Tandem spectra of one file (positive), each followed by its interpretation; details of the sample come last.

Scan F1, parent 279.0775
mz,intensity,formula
85.0283,94,C4H5O2+ loss of C12H6N2O
159.0166,70,
205.0766,999,C14H9N2+ loss of C2H2O3
206.0819,96,
207.0403,102,
207.0834,112,
233.0757,207,
237.0615,74,
248.9853,145,
251.0832,240,C15H11N2O2+ loss of CO
261.0676,137,C16H9N2O2+ loss of H2O
265.0188,76,
266.9998,122,
279.0790,325,C16H11N2O3+ precursor
Call: Likely formula C16H10N2O3 ([M+H]+, ion C16H11N2O3+). Retention 202 s.

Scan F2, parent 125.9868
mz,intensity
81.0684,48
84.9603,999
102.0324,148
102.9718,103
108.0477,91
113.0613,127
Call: Likely calcium adduct ion: CaC3H4NO2+. Retention 229 s.

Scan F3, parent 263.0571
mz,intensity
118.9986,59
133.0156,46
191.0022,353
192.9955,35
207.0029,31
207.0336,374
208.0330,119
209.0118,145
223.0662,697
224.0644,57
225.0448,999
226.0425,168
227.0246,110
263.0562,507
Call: Reads as siloxane background ion. Retention 209 s.

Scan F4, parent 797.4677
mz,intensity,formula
121.0997,129,
135.1177,140,C10H15+
141.0186,356,C6H5O4+
149.1328,138,C11H17+
161.1343,223,
163.0597,259,C6H11O5+
175.1483,269,C13H19+
177.0406,158,C6H9O6+
203.1806,280,C15H23+
423.3636,656,C30H47O+
424.3648,228,
441.3748,999,C30H49O2+
442.3801,305,
599.3970,176,C36H55O7+ loss of C6H14O7
Call: [M+H]+ of C42H68O14; a weak lead is Soyasaponin III, CC1(C)CC(O)C2(C)CCC3(C)C(=CCC4C5(C)CCC(OC6OC(C(=O)O)C(O)C(O)C6OC6OC(CO)C(O)C(O)C6O)C(C)(CO)C5CCC43C)C2C1 or something close to it. Likely class: Prenol lipids. Retention 225 s.
Candidates for C42H68O14 [M+H]+, with the chance of each: Soyasaponin III, CC1(C)CC(O)C2(C)CCC3(C)C(=CCC4C5(C)CCC(OC6OC(C(=O)O)C(O)C(O)C6OC6OC(CO)C(O)C(O)C6O)C(C)(CO)C5CCC43C)C2C1: 0.66 | CC1(C)CC2C3=CCC4C5(C)CCC(OC6OC(C(=O)O)C(O)C(O)C6OC6OC(CO)C(O)C(O)C6O)C(C)(CO)C5CCC4(C)C3(C)CCC2(C)CC1O: 0.07 | none of these: 0.27

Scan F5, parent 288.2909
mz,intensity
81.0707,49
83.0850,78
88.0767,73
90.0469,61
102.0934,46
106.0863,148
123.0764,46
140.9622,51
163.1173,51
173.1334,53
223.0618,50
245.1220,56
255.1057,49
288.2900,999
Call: Best ion formula, uncertain: C17H38NO2+. Retention 229 s.

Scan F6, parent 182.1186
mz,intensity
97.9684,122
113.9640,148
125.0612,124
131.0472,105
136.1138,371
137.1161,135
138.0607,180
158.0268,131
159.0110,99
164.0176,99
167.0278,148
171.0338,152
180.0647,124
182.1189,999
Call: The ion is C10H16NO2+. A better scan would help confirm this. Retention 209 s.

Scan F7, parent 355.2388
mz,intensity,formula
98.0592,267,C5H8NO+
124.0760,739,C7H10NO+
129.0715,265,
131.0881,101,
142.0788,116,C11H10+•
157.1025,220,C12H13+ loss of C10H18N2O2
159.1183,785,
160.1232,141,
185.1328,999,C14H17+ loss of C8H14N2O2
186.1369,92,
209.1332,421,C16H17+ loss of C6H14N2O2
270.1864,374,C18H24NO+ loss of C4H7NO
333.0098,92,
355.2383,312,C22H31N2O2+ precursor
Call: Best ion formula, uncertain: C22H31N2O2+. Retention 220 s.

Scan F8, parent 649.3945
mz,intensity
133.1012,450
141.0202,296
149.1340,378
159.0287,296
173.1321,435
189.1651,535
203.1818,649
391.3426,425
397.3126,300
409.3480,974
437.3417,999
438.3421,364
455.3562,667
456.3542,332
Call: Best ion formula, uncertain: C36H57O10+. Retention 231 s.

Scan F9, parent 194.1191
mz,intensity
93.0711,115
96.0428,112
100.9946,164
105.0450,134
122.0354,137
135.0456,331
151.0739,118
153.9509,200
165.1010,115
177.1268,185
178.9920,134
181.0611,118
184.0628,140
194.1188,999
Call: Best ion formula, uncertain: C11H16NO2+. A better scan would help confirm this. Retention 203 s.

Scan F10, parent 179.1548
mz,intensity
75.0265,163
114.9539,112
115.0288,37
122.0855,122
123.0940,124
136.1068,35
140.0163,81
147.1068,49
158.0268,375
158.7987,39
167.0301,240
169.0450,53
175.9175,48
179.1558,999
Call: The ion is C11H19N2+. A better scan would help confirm this. Some main peaks are unassigned, so the spectrum may be mixed. Retention 228 s.

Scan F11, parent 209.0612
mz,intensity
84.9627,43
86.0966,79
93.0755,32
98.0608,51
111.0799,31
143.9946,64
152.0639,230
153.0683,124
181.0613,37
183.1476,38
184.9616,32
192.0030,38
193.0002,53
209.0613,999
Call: Small ions: 98.0608 C5H8NO+, 86.0966 C5H12N+. Often a marker: 86.0966 (leucine or isoleucine immonium); isomers are possible. Formula: undetermined. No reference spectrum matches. Retention 230 s.

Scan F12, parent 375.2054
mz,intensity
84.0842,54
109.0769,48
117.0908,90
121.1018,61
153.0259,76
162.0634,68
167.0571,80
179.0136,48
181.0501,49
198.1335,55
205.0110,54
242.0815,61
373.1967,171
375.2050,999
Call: Best ion formula, uncertain: C22H28N2NaO2+. Another ion of the same compound would help confirm this. Retention 200 s.

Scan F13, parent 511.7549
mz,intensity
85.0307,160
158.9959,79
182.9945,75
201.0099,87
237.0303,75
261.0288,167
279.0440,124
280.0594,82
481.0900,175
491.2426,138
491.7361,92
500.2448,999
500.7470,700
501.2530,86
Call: Formula: undetermined. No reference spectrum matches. Retention 220 s.

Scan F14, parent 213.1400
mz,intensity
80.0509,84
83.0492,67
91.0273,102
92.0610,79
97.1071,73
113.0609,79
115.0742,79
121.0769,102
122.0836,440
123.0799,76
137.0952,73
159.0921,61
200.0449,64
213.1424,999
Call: Small ions: 159.0921 C10H11N2+. Tentative formulas, best first: C14H17N2+ (26% of fragment height). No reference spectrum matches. Retention 224 s.

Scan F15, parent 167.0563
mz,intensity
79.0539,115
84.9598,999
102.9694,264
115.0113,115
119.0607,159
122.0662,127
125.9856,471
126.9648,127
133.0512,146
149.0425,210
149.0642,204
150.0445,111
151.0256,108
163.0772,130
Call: Best ion formula, uncertain: C6H7N4O2+. This spectrum alone may not be enough to confirm it. Some main peaks are unassigned, so the spectrum may be mixed. Retention 232 s.

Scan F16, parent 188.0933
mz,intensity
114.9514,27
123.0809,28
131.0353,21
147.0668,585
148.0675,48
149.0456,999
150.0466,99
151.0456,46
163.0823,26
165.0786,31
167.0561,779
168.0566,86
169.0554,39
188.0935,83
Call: Reads as siloxane background ion. Retention 231 s.

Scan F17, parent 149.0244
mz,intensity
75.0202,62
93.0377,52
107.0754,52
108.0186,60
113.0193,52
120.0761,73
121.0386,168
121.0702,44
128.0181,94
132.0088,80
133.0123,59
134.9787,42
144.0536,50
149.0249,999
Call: Best ion formula, uncertain: C8H5O3+. A better scan would help confirm this. Retention 225 s.

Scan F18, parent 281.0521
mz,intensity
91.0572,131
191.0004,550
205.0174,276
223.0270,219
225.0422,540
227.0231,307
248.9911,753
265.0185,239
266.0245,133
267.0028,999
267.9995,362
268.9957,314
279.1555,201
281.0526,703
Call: Formula: undetermined. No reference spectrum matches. Retention 206 s.

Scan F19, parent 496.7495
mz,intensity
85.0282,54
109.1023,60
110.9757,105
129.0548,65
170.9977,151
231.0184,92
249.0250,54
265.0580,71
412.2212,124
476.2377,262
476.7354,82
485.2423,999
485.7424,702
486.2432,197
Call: Small ions: 109.1023 C8H13+, 85.0282 C4H5O2+. Formula: undetermined. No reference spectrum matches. Retention 225 s.

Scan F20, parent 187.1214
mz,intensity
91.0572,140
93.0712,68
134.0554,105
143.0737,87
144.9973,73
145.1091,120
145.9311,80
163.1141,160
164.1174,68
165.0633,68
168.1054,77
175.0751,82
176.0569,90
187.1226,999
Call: Formula: undetermined. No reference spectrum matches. Retention 207 s.

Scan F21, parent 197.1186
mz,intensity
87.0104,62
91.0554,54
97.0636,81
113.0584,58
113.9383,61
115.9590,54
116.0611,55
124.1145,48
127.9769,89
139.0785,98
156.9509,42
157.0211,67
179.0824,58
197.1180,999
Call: Best ion formula, uncertain: C11H17O3+. This spectrum alone may not be enough to confirm it. Retention 209 s.

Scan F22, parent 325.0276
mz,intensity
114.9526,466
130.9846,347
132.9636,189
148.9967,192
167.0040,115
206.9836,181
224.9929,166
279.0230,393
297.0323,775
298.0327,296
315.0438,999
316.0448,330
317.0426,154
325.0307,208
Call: Likely calcium adduct ion: CaC9H17O8S+. Retention 216 s.

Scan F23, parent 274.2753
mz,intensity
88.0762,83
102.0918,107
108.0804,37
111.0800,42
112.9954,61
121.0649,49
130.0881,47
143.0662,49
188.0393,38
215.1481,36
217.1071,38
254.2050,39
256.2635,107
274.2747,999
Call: The ion is C16H36NO2+. Retention 219 s.

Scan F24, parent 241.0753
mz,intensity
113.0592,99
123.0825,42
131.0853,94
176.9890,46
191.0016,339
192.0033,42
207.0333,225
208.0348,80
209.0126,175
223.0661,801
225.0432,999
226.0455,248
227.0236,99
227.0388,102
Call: Reads as siloxane background ion. Retention 217 s.

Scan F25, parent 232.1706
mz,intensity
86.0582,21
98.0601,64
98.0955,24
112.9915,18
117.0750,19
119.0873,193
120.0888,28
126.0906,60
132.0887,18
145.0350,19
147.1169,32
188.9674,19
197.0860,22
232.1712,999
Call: The ion is C15H22NO+. A better scan would help confirm this. Retention 233 s.

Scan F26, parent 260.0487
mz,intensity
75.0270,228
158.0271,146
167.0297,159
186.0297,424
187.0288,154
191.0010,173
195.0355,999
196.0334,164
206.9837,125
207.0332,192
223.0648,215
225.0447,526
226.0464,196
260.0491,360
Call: Reads as metal adduct ion. Retention 214 s.

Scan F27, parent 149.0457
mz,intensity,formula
114.9544,216,
127.0121,126,
130.0892,117,
132.9558,52,
133.0139,999,C4H5O5+ loss of CH4
140.0162,136,
146.0431,191,
149.0435,478,C5H9O5+ precursor
Call: Best ion formula, uncertain: C5H9O5+. A better scan would help confirm this. Retention 232 s.
Candidates for C5H8O5 [M+H]+, with the chance of each: Ribono-1,4-lactone, O=C1OC(CO)C(O)C1O: 0.24 | none of these: 0.76

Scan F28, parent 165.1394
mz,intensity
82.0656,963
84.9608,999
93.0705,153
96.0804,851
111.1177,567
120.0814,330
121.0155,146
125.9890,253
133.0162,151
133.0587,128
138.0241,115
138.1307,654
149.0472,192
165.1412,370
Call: The ion is C10H17N2+. A better scan would help confirm this. Retention 208 s.

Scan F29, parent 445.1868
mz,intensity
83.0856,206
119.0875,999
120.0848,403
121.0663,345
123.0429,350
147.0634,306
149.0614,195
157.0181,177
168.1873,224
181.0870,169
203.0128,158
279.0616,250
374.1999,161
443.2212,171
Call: Best ion formula, uncertain: C22H30NaO8+. A better scan would help confirm this. Some main peaks are unassigned, so the spectrum may be mixed. Retention 203 s.

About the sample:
Organism: Eggerthella lenta
MS platform: maXis
Preparation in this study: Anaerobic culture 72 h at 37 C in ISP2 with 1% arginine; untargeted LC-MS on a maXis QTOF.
Sample: setting: anaerobic, 37 C; method: maXis; time: 72 h; strain: MR1n12; medium: ISP2 with 1% arginine
Project: UCSF E lenta cultures of 30 isolates
Tags: culture
